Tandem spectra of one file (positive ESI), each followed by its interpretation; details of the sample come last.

MsmsSpectrum(spectrum_id="S1", charge="1+", ce=25, selected_ion_mz=833.7088, peak_list=[(184.0729,100,"C5H15NO4P+"),(86.0967,4,"C5H12N+")])
Result: Ion C47H98N2O7P+, likely [M+H]+ of C47H97N2O7P; structure open. Confidence 0.83. The spectrum may be mixed. RT 13.3 min.

MsmsSpectrum(spectrum_id="S2", charge="1+", ce=25, selected_ion_mz=882.6929, peak_list=[(184.0728,100,"C5H15NO4P+"),(882.6950,8,"C51H97NO8P+ (precursor)"),(86.0968,4,"C5H12N+"),(824.6676,2),(765.5927,2)])
Result: Tentative composition C51H97NO8P+. Confidence 0.84. RT 13.3 min.

MsmsSpectrum(spectrum_id="S3", charge="1+", ce=25, selected_ion_mz=1159.8195, peak_list=[(264.2679,100,"C18H34N+"),(204.0862,56,"C8H14NO5+"),(632.6326,44),(186.0757,31,"C8H12NO4+"),(614.6223,14),(282.2785,13,"C18H36NO+"),(126.0549,12,"C6H8NO2+"),(144.0653,10,"C6H10NO3+"),(138.0547,10,"C7H8NO2+"),(252.2681,8,"C17H34N+"),(794.6849,6,"C48H92NO7+"),(616.6379,6),(168.0653,6,"C8H10NO3+"),(956.7388,5,"C54H102NO12+"),(368.3881,4),(366.1390,3),(602.6234,3),(997.7345,2)])
Result: Tentative composition C62H115N2O17+. Confidence 0.66. RT 13.3 min.

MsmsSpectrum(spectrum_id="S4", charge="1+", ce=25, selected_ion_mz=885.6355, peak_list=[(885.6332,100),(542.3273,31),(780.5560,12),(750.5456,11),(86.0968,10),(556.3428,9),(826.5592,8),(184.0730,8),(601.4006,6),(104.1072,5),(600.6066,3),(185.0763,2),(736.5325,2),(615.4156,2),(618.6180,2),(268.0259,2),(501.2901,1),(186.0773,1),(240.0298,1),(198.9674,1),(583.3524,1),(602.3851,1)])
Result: By mass alone: 104.1072 C5H14NO+, 86.0968 C5H12N+. Possible markers: 104.1072 (choline). RT 13.3 min.

MsmsSpectrum(spectrum_id="S5", charge="1+", ce=25, selected_ion_mz=1194.8564, peak_list=[(204.0864,100,"C8H14NO5+"),(264.2681,99,"C18H34N+"),(632.6325,74),(186.0758,38,"C8H12NO4+"),(614.6188,15),(956.7390,15),(1159.8160,14),(282.2791,14,"C18H36NO+"),(126.0549,11,"C6H8NO2+"),(138.0544,10,"C7H8NO2+"),(144.0652,9,"C6H10NO3+"),(252.2677,8),(366.1379,8),(184.0727,6,"C7H10N3O3+"),(168.0653,6,"C8H10NO3+"),(794.6854,5),(104.1072,3),(86.0969,3),(616.6401,3),(222.0981,3),(602.6191,3),(764.5950,3)])
Result: Tentatively CCCCCCCCCCCCCC=CC(O)C(COC1OC(CO)C(OC2OC(CO)C(O)C(OC3OC(CO)C(O)C(O)C3NC(C)=O)C2O)C(O)C1O)NC(=O)CCCCCCCCCCCCCCCCCCCCCCC or a related isomer (C62H116N2O18, [M+NH4]+). Confidence 0.51. RT 13.3 min.
Ranked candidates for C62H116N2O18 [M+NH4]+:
0.15 CCCCCCCCCCCCCC=CC(O)C(COC1OC(CO)C(OC2OC(CO)C(O)C(OC3OC(CO)C(O)C(O)C3NC(C)=O)C2O)C(O)C1O)NC(=O)CCCCCCCCCCCCCCCCCCCCCCC
0.06 GA2 d18:1/24:0, CCCCCCCCCCCCCC=CC(O)C(COC1OC(CO)C(OC2OC(CO)C(OC3OC(CO)C(O)C(O)C3NC(C)=O)C(O)C2O)C(O)C1O)NC(=O)CCCCCCCCCCCCCCCCCCCCCCC
0.79 none of these

MsmsSpectrum(spectrum_id="S6", charge="1+", ce=25, selected_ion_mz=1222.8859, peak_list=[(204.0863,100,"C8H14NO5+"),(264.2680,84,"C18H34N+"),(632.6326,71),(186.0757,32,"C8H12NO4+"),(614.6221,15),(1159.8173,14,"C62H115N2O17+"),(956.7357,13,"C49H102N3O14+"),(126.0549,11,"C6H8NO2+"),(366.1389,10,"C14H24NO10+"),(282.2780,10),(144.0653,9,"C6H10NO3+"),(138.0547,7,"C7H8NO2+"),(794.6841,6,"C43H92N3O9+"),(252.2679,6,"C17H34N+"),(168.0654,5,"C8H10NO3+"),(1019.7093,5),(817.6636,3),(308.0709,3),(602.6179,3),(368.3880,3),(764.5881,3),(616.6386,3)])
Result: Tentatively CCCCCCCCCCCCCC=CC(O)C(COC1OC(CO)C(OC2OC(CO)C(O)C(OC3OC(CO)C(O)C(O)C3NC(C)=O)C2O)C(O)C1O)NC(=O)CCCCCCCCCCCCCCCCCCCCCCCCC or a related isomer (C64H120N2O18, [M+NH4]+). Confidence 0.51. RT 13.4 min.

MsmsSpectrum(spectrum_id="S7", charge="1+", ce=25, selected_ion_mz=798.6340, peak_list=[(739.5609,100,"C41H81NaO7P+"),(798.6349,68,"C44H90NNaO7P+ (precursor)"),(184.0729,52),(146.9815,34,"C2H5NaO4P+"),(593.5855,33,"C39H77O3+"),(86.0968,24,"C5H12N+"),(85.1015,12,"C6H13+"),(615.5674,12,"C39H76NaO3+"),(162.9557,3),(264.2684,2),(99.1170,2)])
Result: Ion C44H90NNaO7P+, likely [M+Na]+ of C44H90NO7P; structure open. Confidence 0.75. RT 13.4 min.

MsmsSpectrum(spectrum_id="S8", charge="1+", ce=25, selected_ion_mz=1144.8043, peak_list=[(264.2679,100,"C18H34N+"),(292.2991,53),(1144.8042,31,"C62H114NO17+ (precursor)"),(658.6484,30,"C44H84NO2+"),(640.6376,25),(282.2787,11,"C18H36NO+"),(642.6534,11,"C44H84NO+"),(252.2681,10,"C17H34N+"),(982.7521,6),(310.3099,5,"C20H40NO+"),(280.2992,5,"C19H38N+"),(628.6370,5),(820.7009,5),(85.0288,4,"C4H5O2+"),(91.0392,3),(145.0495,3)])
Result: Tentative composition C62H114NO17+. Confidence 0.76. RT 13.4 min.

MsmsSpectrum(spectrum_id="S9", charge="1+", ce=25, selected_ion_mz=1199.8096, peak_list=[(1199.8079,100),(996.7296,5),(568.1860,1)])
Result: Tentatively CCCCCCCCCCCCCC=CC(O)C(COC1OC(CO)C(OC2OC(CO)C(O)C(OC3OC(CO)C(O)C(O)C3NC(C)=O)C2O)C(O)C1O)NC(=O)CCCCCCCCCCCCCCCCCCCCCCC or a related isomer (C62H116N2O18, [M+Na]+). Confidence 0.51. RT 13.4 min.

MsmsSpectrum(spectrum_id="S10", charge="1+", ce=25, selected_ion_mz=1177.8277, peak_list=[(264.2681,100,"C18H34N+"),(204.0863,75,"C8H14NO5+"),(632.6327,51),(186.0757,32,"C8H12NO4+"),(614.6224,14),(126.0549,13,"C6H8NO2+"),(282.2784,12),(138.0549,10,"C7H8NO2+"),(144.0652,9,"C6H10NO3+"),(956.7400,9,"C54H102NO12+"),(252.2682,8,"C17H34N+"),(1159.8187,6,"C62H115N2O17+"),(168.0655,5,"C8H10NO3+"),(366.1388,5,"C14H24NO10+"),(794.6874,5,"C48H92NO7+"),(602.6242,4),(368.3875,3),(616.6409,3)])
Result: Tentatively CCCCCCCCCCCCCC=CC(O)C(COC1OC(CO)C(OC2OC(CO)C(O)C(OC3OC(CO)C(O)C(O)C3NC(C)=O)C2O)C(O)C1O)NC(=O)CCCCCCCCCCCCCCCCCCCCCCC or a related isomer (C62H116N2O18, [M+H]+). Likely class: Sphingolipids. Confidence 0.53. RT 13.4 min.
Ranked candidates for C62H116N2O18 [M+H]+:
0.21 CCCCCCCCCCCCCC=CC(O)C(COC1OC(CO)C(OC2OC(CO)C(O)C(OC3OC(CO)C(O)C(O)C3NC(C)=O)C2O)C(O)C1O)NC(=O)CCCCCCCCCCCCCCCCCCCCCCC
0.11 GA2 d18:1/24:0, CCCCCCCCCCCCCC=CC(O)C(COC1OC(CO)C(OC2OC(CO)C(OC3OC(CO)C(O)C(O)C3NC(C)=O)C(O)C2O)C(O)C1O)NC(=O)CCCCCCCCCCCCCCCCCCCCCCC
0.68 none of these

MsmsSpectrum(spectrum_id="S11", charge="1+", ce=25, selected_ion_mz=833.7094, peak_list=[(184.0730,100,"C5H15NO4P+"),(385.2730,12,"C25H37O3+"),(386.2764,11),(185.0764,5),(86.0968,5,"C5H12N+"),(449.3568,4),(448.3542,4),(186.0782,2)])
Result: Ion C47H98N2O7P+, likely [M+H]+ of C47H97N2O7P; structure open. Confidence 0.86. The spectrum may be mixed. RT 13.4 min.

MsmsSpectrum(spectrum_id="S12", charge="1+", ce=25, selected_ion_mz=904.7147, peak_list=[(184.0728,100,"C5H15NO4P+"),(86.0968,4,"C5H12N+"),(721.6094,3),(146.9815,2)])
Result: Ion C54H99NO7P+, likely [M+H]+ of C54H98NO7P; structure open. Confidence 0.88. RT 13.4 min.

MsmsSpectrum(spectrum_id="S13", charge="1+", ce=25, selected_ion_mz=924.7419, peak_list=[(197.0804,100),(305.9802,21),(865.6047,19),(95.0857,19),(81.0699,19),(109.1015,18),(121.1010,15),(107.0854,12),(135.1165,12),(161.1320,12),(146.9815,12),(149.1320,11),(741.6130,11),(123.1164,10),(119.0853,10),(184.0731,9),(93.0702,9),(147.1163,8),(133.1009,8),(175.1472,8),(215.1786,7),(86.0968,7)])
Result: By mass alone: 135.1165 C10H15+, 133.1009 C10H13+, 123.1164 C9H15+, 121.1010 C9H13+, 119.0853 C9H11+, 109.1015 C8H13+, 107.0854 C8H11+, 95.0857 C7H11+, 93.0702 C7H9+, 86.0968 C5H12N+, 81.0699 C6H9+. RT 13.4 min.

MsmsSpectrum(spectrum_id="S14", charge="1+", ce=25, selected_ion_mz=1181.8587, peak_list=[(264.2680,100,"C18H34N+"),(632.6325,72),(614.6224,17),(1118.7908,15,"C60H112NO17+"),(282.2786,13,"C18H36NO+"),(252.2681,8,"C17H34N+"),(956.7368,7),(794.6837,5),(602.6232,4),(633.6373,4),(368.3886,3),(616.6376,2),(817.6719,2),(327.0523,2),(265.2729,2),(285.0418,2)])
Result: Tentatively iGb3Cer d18:1/26:0, CCCCCCCCCCCCCC=CC(O)C(COC1OC(CO)C(OC2OC(CO)C(O)C(OC3OC(CO)C(O)C(O)C3O)C2O)C(O)C1O)NC(=O)CCCCCCCCCCCCCCCCCCCCCCCCC or a related isomer (C62H117NO18, [M+NH4]+). Confidence 0.53. RT 13.4 min.

MsmsSpectrum(spectrum_id="S15", charge="1+", ce=25, selected_ion_mz=1174.7555, peak_list=[(1174.7557,100,"C60H113KNO18+ (precursor)"),(423.0798,7),(279.0381,5,"C12H9NO7+•"),(654.4241,4),(261.0277,4,"C12H7NO6+•"),(1012.7012,3,"C58H101KO11+•"),(321.0488,1,"C14H11NO8+•"),(492.3711,1),(806.3825,1),(644.3314,1),(333.0487,1)])
Result: Tentatively CCCCCCCCCCCCCCCC=CC(O)C(COC1OC(CO)C(OC2OC(CO)C(OC3OC(CO)C(O)C(O)C3O)C(O)C2O)C(O)C1O)NC(=O)CCCCCCCCCCCCCCCCCCCCC or a related isomer (C60H113NO18, [M+K]+). Likely class: Sphingolipids. Another ion of the same compound would help confirm this. Confidence 0.52. RT 13.4 min.

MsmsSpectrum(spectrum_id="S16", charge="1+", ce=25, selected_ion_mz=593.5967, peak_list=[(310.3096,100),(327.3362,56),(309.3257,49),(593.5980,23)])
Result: The ion is C38H77N2O2+. RT 13.4 min.

MsmsSpectrum(spectrum_id="S17", charge="1+", ce=25, selected_ion_mz=618.5785, peak_list=[(618.5771,100,"C38H77NNaO3+ (precursor)"),(264.2680,9,"C18H34N+"),(278.2835,2,"C19H36N+"),(600.6052,2),(282.2786,1,"C18H36NO+"),(250.2526,1,"C17H32N+"),(252.2675,1),(265.2727,1),(251.2563,1),(266.2772,1),(95.0858,1,"C7H11+")])
Result: Probably Cer 38:0;O2, C38H77NO3, as [M+Na]+. Another ion of the same compound would help confirm this. Confidence 0.72. RT 13.4 min.

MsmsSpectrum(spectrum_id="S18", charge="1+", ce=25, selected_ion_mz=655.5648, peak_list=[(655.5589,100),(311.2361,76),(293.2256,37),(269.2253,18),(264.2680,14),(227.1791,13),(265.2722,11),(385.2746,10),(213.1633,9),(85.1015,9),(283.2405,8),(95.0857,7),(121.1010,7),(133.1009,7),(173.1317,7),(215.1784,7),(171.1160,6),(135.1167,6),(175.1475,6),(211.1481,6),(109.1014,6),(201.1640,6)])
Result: By mass alone: 135.1167 C10H15+, 133.1009 C10H13+, 121.1010 C9H13+, 109.1014 C8H13+, 95.0857 C7H11+, 85.1015 C6H13+. RT 13.5 min.

MsmsSpectrum(spectrum_id="S19", charge="1+", ce=25, selected_ion_mz=1153.8267, peak_list=[(264.2680,100,"C18H34N+"),(632.6326,56),(614.6225,14),(1118.7855,12),(282.2790,10,"C18H36NO+"),(252.2684,9,"C17H34N+"),(956.7397,6,"C54H102NO12+"),(794.6852,4),(616.6379,4),(602.6230,3),(368.3891,3)])
Result: Ion C60H117N2O18+, likely [M+NH4]+ of C60H113NO18; structure open. Confidence 0.97. RT 13.5 min.
Ranked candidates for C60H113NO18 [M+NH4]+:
0.30 CCCCCCCCCCCCCC=CC(O)C(COC1OC(CO)C(O)C(OC2OC(CO)C(O)C(O)C2O)C1OC1OC(CO)C(O)C(O)C1O)NC(=O)CCCCCCCCCCCCCCCCCCCCCCC
0.15 CCCCCCCCCCCCCC=CC(O)C(COC1OC(CO)C(OC2OC(CO)C(OC3OC(CO)C(O)C(O)C3O)C(O)C2O)C(O)C1O)NC(=O)CCCCCCCCCCCCCCCCCCCCCCC
0.12 iGb3Cer d18:1/24:0, CCCCCCCCCCCCCC=CC(O)C(COC1OC(CO)C(OC2OC(CO)C(O)C(OC3OC(CO)C(O)C(O)C3O)C2O)C(O)C1O)NC(=O)CCCCCCCCCCCCCCCCCCCCCCC
0.07 CCCCCCCCCCCCCC=CC(O)C(COC1OC(COC2OC(CO)C(OC3OC(CO)C(O)C(O)C3O)C(O)C2O)C(O)C(O)C1O)NC(=O)CCCCCCCCCCCCCCCCCCCCCCC
0.36 none of these

MsmsSpectrum(spectrum_id="S20", charge="1+", ce=25, selected_ion_mz=802.6628, peak_list=[(184.0728,100,"C5H15NO4P+"),(802.6669,4,"C46H93NO7P+ (precursor)"),(185.0764,3),(86.0968,3)])
Result: Probably PC O-38:1, C46H92NO7P, as [M+H]+. Confidence 0.89. RT 13.5 min.

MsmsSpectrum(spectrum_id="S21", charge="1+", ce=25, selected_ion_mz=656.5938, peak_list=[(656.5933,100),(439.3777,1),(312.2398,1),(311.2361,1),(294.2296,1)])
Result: The ion is C41H79NNaO3+. Another ion of the same compound would help confirm this. RT 13.5 min.

MsmsSpectrum(spectrum_id="S22", charge="1+", ce=25, selected_ion_mz=874.6640, peak_list=[(815.5908,100,"C47H85NaO7P+"),(874.6642,55,"C50H94NNaO7P+ (precursor)"),(691.5987,38),(146.9815,24,"C2H5NaO4P+"),(184.0731,24),(86.0955,17),(669.6167,10),(85.1003,4,"C6H13+"),(575.5028,3),(577.5200,2)])
Result: Probably PC O-42:4, C50H94NO7P, as [M+Na]+. Another ion of the same compound would help confirm this. Confidence 0.82. RT 13.5 min.

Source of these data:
Organism or sample type: Homo sapiens
Instrument: ABI Sciex 6600 TripleTOF
Strain: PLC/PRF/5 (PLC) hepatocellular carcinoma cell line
Genotype: wild type
Material: Cultured cells
Sample: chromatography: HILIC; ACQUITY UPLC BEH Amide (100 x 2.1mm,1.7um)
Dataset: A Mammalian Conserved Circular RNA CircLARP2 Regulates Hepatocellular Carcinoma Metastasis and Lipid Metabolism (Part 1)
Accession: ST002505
